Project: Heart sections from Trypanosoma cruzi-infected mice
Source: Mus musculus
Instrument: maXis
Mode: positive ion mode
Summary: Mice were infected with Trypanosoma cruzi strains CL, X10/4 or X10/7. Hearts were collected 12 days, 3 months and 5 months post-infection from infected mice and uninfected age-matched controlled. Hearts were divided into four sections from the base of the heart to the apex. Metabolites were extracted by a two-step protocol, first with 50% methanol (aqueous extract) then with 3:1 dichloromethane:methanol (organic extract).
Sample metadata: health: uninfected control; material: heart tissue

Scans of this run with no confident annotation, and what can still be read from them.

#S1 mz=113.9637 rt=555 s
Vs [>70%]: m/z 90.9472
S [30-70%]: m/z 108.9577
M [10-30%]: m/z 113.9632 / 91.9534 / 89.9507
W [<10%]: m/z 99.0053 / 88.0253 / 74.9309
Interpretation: Probably not a sample metabolite as such: iron adduct ion, FeC2H4NO+. A better scan would help confirm this.

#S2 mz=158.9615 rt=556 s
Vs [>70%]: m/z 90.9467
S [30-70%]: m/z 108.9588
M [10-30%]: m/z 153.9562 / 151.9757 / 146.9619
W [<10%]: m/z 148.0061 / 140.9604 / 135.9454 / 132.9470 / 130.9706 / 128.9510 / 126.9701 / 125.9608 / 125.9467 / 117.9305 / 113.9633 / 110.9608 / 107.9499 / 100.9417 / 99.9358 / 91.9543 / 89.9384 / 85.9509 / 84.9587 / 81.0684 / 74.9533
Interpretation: Likely inorganic or metal-containing ion.

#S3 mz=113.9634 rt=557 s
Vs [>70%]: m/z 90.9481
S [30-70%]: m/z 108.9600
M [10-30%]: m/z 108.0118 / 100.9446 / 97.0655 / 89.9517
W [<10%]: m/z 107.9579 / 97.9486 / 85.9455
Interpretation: Likely inorganic or metal-containing ion.

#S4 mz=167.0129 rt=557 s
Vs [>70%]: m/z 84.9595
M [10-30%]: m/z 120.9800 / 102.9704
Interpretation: Likely inorganic or metal-containing ion.

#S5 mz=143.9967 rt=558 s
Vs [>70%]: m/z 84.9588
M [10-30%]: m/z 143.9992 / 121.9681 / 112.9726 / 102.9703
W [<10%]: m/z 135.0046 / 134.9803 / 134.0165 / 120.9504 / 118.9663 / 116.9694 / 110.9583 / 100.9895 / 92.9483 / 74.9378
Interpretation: Likely inorganic or metal-containing ion. A better scan would help confirm this.

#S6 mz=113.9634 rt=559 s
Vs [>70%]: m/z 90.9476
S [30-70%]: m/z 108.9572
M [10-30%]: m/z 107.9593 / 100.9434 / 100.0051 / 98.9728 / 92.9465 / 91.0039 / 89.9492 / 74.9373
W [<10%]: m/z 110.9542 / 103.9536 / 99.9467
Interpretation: Likely inorganic or metal-containing ion. A better scan would help confirm this.

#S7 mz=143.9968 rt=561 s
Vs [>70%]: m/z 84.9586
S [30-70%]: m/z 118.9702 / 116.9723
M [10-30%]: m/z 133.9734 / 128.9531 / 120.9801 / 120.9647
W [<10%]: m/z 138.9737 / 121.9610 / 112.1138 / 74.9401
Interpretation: Likely inorganic or metal-containing ion. A better scan would help confirm this.

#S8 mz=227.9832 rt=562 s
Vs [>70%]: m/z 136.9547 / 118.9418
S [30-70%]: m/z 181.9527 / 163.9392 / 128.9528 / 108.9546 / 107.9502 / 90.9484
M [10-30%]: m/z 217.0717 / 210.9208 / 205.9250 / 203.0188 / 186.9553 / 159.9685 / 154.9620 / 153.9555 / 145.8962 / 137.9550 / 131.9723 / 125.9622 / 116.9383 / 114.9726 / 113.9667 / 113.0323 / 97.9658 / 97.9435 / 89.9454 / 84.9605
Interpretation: Likely inorganic or metal-containing ion.

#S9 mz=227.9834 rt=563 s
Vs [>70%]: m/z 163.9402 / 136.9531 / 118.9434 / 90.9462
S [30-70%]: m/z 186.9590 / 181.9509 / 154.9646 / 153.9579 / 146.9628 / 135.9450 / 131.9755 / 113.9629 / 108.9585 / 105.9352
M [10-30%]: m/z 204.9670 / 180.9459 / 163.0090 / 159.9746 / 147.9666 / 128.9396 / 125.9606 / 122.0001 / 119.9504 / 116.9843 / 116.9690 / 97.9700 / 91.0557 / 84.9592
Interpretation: Likely inorganic or metal-containing ion.

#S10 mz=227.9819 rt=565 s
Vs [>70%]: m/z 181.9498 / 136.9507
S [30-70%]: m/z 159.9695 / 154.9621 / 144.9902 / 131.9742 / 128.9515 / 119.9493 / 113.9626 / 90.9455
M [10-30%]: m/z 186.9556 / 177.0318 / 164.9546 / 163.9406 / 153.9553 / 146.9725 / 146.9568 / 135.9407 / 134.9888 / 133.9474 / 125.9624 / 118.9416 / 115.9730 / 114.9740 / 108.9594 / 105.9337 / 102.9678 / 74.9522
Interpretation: Likely inorganic or metal-containing ion. A better scan would help confirm this.

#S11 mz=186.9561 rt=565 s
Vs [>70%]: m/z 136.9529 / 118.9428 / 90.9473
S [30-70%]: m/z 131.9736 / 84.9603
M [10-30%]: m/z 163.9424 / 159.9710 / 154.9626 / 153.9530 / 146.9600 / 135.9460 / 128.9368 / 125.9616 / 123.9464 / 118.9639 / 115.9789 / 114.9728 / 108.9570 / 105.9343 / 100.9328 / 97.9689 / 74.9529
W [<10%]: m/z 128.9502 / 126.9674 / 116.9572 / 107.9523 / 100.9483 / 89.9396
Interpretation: Likely inorganic or metal-containing ion.

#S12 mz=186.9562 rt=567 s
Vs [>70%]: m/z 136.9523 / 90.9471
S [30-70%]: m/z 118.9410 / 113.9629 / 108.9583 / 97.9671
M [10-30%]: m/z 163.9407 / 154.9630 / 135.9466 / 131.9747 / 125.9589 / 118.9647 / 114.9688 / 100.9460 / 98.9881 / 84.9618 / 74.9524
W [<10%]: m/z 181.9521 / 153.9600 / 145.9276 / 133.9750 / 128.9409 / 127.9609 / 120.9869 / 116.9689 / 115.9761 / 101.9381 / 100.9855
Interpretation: Likely inorganic or metal-containing ion.

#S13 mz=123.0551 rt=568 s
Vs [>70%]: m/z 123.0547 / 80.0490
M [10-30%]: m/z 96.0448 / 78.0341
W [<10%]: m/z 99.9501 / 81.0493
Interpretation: Likely Nicotinamide, NC(=O)c1cccnc1 (C6H6N2O, [M+H]+). Class: Pyridines and derivatives.
Assigned peaks: m/z 78.0341 C5H4N+ loss of CH3NO; m/z 80.0490 C5H6N+ loss of HNCO; m/z 96.0448 C5H6NO+ loss of HCN; m/z 123.0547 C6H7N2O+ (precursor)
Chance of each structure for C6H6N2O [M+H]+: Nicotinamide, NC(=O)c1cccnc1: 0.89; not listed: 0.11

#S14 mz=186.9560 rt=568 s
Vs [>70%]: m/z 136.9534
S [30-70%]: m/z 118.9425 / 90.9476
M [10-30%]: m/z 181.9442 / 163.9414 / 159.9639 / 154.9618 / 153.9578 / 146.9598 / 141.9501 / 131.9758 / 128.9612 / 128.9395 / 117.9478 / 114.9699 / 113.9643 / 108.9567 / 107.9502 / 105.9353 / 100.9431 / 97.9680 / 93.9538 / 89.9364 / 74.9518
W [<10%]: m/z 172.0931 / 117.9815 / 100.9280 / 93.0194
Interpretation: Likely inorganic or metal-containing ion. A better scan would help confirm this.

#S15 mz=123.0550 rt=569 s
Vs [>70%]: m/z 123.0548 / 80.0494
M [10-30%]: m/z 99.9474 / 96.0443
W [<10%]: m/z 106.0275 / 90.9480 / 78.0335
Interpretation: Likely Nicotinamide, NC(=O)c1cccnc1 (C6H6N2O, [M+H]+). Class: Pyridines and derivatives.
Assigned peaks: m/z 78.0335 C5H4N+ loss of CH3NO; m/z 80.0494 C5H6N+ loss of HNCO; m/z 96.0443 C5H6NO+ loss of HCN; m/z 106.0275 C6H4NO+ loss of NH3; m/z 123.0548 C6H7N2O+ (precursor)
Chance of each structure for C6H6N2O [M+H]+: Nicotinamide, NC(=O)c1cccnc1: 0.88; not listed: 0.12

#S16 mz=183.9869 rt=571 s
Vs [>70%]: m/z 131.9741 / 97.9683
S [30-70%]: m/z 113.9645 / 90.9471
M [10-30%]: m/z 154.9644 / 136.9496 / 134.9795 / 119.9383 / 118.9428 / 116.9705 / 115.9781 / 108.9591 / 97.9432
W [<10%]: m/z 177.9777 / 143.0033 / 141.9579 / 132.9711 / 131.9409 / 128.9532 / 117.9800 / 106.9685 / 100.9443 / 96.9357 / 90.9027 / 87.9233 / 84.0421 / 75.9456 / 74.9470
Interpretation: Likely inorganic or metal-containing ion.

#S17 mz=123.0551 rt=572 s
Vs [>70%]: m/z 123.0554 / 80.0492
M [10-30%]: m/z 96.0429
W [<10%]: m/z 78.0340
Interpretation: Likely Nicotinamide, NC(=O)c1cccnc1 (C6H6N2O, [M+H]+). Class: Pyridines and derivatives.
Assigned peaks: m/z 78.0340 C5H4N+ loss of CH3NO; m/z 80.0492 C5H6N+ loss of HNCO; m/z 96.0429 C5H6NO+ loss of HCN; m/z 123.0554 C6H7N2O+ (precursor)
Chance of each structure for C6H6N2O [M+H]+: Nicotinamide, NC(=O)c1cccnc1: 0.89; not listed: 0.11

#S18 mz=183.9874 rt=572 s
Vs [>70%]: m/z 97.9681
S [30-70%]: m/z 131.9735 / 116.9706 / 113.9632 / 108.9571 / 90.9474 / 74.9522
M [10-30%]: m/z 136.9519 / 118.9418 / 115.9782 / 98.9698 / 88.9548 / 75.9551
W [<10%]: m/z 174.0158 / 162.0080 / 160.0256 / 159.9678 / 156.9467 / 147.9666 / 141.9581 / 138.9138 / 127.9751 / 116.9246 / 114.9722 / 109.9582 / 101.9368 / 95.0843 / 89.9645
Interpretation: Likely inorganic or metal-containing ion.

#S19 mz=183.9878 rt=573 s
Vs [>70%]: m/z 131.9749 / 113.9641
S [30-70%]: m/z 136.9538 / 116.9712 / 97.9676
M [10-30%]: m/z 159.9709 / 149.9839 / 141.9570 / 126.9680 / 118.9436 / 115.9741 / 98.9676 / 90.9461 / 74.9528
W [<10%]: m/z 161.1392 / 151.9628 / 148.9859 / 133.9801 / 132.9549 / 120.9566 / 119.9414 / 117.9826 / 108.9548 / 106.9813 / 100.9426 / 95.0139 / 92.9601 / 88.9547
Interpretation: Likely inorganic or metal-containing ion.
